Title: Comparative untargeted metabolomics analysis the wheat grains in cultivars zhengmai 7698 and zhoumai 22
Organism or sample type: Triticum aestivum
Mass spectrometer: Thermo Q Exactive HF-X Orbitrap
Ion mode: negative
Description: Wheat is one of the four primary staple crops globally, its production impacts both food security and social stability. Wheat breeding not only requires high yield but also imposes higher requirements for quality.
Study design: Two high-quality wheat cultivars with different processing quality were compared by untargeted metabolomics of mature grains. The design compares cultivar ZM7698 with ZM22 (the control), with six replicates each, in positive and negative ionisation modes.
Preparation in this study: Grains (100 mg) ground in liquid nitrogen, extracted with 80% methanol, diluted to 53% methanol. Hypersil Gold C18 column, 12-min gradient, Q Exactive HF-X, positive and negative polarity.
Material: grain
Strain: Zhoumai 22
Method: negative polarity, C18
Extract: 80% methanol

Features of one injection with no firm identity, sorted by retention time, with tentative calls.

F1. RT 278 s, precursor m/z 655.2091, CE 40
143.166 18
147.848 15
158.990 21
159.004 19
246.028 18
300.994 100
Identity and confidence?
Tentative composition C26H39O19-. This ion alone may not settle the call. Much of the strong signal is not assigned to this ion.

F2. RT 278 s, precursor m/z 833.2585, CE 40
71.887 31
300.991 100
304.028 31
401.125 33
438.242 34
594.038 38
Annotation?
Tentative composition C32H49O25-. This ion alone may not settle the call.

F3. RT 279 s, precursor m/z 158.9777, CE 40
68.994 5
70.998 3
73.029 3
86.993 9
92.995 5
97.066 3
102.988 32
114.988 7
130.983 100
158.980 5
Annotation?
Likely magnesium adduct ion: MgC3H3O6-.

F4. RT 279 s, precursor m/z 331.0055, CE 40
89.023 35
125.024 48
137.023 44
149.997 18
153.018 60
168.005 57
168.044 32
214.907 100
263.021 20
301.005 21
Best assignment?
No confident formula. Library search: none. The spectrum may be mixed.

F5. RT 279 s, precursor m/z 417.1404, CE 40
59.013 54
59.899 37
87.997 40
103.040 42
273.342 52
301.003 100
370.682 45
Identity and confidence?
Tentative composition C18H25O11-. Much of the strong signal is not assigned to this ion.

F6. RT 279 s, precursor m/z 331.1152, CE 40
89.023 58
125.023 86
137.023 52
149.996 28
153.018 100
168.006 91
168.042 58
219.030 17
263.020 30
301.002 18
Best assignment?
Tentative formulas, best first: C13H19N2O8- (58% of fragment height). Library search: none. The spectrum may be mixed.

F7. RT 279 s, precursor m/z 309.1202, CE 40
59.013 23 C2H3O2-
71.013 11 C3H3O2-
89.024 14 C3H5O3-
101.023 8 C4H5O3-
113.025 5 C5H5O3-
119.035 5
129.057 6
146.081 23
217.118 7
309.118 100 C12H21O9- precursor
Which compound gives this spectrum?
Tentative composition C12H21O9-. This scan alone may not settle the call.
Structure candidates for C12H22O9 [M-H]-, most likely first: 10% CC1OC(C)(OC2OC(CO)C(O)C(O)C2O)C(O)C1O; 6% OCC1OC(OC2CC(O)C(O)OC2CO)C(O)CC1O; 5% OCC1OC(OCC2CC(O)C(O)CO2)C(O)C(O)C1O; 5% CC1OCC(OC2OC(CO)C(O)C(O)C2O)C(O)C1O; 5% CC1OC(CO)C(O)C1OC1OC(CO)C(O)C(O)C1O; 69% none of these

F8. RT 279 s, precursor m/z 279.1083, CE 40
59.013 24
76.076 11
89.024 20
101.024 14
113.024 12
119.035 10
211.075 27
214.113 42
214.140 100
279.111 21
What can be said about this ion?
Tentative composition C11H19O8-. Much of the strong signal is not assigned to this ion. The spectrum may be mixed.

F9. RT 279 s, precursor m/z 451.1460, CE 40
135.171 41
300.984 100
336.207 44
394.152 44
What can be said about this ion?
Tentative composition C18H27O13-. This ion alone may not settle the call. Much of the strong signal is not assigned to this ion.

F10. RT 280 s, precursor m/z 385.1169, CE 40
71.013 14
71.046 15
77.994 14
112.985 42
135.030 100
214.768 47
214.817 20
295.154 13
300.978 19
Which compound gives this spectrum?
Tentative composition C14H23O12-. The selected precursor is its M+2 isotope peak. The spectrum may be mixed.

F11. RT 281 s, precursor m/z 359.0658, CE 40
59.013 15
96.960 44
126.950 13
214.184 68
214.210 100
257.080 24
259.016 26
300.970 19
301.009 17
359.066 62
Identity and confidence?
No confident formula. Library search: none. The spectrum may be mixed.

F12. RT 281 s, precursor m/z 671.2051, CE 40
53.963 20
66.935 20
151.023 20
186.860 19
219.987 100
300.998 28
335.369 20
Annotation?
Ion formula C26H39O20-; adduct and structure open. This ion alone may not settle the call.

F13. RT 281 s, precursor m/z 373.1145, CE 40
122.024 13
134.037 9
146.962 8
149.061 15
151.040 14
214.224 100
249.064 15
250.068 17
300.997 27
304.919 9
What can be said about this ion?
Tentative composition C16H21O10-. This scan alone may not settle the call. Much of the strong signal is not assigned to this ion. The spectrum may be mixed.

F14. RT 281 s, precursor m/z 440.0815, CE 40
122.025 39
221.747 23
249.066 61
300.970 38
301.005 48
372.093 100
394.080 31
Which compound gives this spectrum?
Tentative composition C16H19NNaO12-. This ion alone may not settle the call.

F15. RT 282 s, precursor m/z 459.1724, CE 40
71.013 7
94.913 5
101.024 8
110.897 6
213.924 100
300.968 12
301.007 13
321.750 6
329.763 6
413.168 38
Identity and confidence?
Tentative composition C17H31O14-. Much of the strong signal is not assigned to this ion.

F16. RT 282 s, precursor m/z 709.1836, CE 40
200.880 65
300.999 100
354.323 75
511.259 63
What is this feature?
Tentative composition C26H36F3O19-. This ion alone may not settle the call. Much of the strong signal is not assigned to this ion.

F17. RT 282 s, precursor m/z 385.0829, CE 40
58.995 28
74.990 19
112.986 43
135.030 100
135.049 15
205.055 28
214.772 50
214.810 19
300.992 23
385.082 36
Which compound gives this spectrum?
No confident formula. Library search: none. The spectrum may be mixed.

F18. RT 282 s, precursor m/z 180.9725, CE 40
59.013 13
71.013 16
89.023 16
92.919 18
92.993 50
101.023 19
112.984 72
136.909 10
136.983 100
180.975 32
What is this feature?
Likely inorganic or metal-containing ion.

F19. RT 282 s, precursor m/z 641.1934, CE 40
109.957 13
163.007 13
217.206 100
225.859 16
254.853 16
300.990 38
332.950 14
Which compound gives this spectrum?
Ion formula C25H37O19-; adduct and structure open. This ion alone may not settle the call. Much of the strong signal is not assigned to this ion.

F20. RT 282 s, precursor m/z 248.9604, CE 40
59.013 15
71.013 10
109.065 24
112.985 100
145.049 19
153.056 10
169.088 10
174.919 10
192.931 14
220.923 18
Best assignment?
Likely salt cluster ion: C4H4O8Na3-. This scan alone may not settle the call. The spectrum may be mixed.

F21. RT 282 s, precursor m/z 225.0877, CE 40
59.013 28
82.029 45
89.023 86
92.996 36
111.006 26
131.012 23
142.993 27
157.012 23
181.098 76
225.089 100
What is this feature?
No confident formula. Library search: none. The spectrum may be mixed.

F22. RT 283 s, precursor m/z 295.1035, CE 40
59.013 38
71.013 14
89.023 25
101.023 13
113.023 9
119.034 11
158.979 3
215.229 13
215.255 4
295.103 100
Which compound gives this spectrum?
No confident formula. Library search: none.

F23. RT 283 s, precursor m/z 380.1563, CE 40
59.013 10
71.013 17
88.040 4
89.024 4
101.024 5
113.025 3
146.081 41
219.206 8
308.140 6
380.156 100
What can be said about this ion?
No confident formula. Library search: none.

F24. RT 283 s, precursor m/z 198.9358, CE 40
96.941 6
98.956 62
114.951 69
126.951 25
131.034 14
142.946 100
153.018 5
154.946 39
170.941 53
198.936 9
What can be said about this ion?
Likely inorganic or metal-containing ion.

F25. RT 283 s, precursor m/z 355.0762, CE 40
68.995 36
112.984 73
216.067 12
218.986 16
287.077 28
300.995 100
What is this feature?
Tentative composition C12H16N2NaO9-. This ion alone may not settle the call.

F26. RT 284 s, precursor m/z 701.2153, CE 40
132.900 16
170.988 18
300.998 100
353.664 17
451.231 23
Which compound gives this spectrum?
Tentative composition C27H41O21-. This ion alone may not settle the call.

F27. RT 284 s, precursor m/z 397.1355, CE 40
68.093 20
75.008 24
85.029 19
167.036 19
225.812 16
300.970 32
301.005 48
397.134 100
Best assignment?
Ion formula C15H25O12-; adduct and structure open. This scan alone may not settle the call.

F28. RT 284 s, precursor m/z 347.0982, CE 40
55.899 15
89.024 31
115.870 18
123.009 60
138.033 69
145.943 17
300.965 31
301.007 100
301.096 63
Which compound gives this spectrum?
Ion formula C14H19O10-; adduct and structure open. This scan alone may not settle the call.

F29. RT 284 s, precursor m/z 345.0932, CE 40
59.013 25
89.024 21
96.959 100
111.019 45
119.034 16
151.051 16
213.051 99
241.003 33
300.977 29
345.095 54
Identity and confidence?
Tentative composition C13H17N2O9-. This scan alone may not settle the call. The spectrum may be mixed.

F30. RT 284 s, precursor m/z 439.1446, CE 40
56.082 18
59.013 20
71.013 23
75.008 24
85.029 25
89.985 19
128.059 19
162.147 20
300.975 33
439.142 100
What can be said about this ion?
Tentative composition C17H27O13-. This ion alone may not settle the call.

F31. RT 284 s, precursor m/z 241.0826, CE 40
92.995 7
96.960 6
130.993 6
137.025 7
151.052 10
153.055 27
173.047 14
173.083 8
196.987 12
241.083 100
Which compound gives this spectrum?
No confident formula. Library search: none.

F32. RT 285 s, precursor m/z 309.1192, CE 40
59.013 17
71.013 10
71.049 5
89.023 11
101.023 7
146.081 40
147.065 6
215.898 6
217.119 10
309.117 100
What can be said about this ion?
Precursor loses C6H10O5 to 147.065. No confident formula. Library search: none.

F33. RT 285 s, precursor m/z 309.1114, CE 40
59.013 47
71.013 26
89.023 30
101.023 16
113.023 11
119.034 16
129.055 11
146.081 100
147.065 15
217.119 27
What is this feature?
No confident formula. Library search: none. The spectrum may be mixed.

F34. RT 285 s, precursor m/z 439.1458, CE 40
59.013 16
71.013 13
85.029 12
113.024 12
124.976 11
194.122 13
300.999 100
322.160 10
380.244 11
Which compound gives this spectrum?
No confident formula. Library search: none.
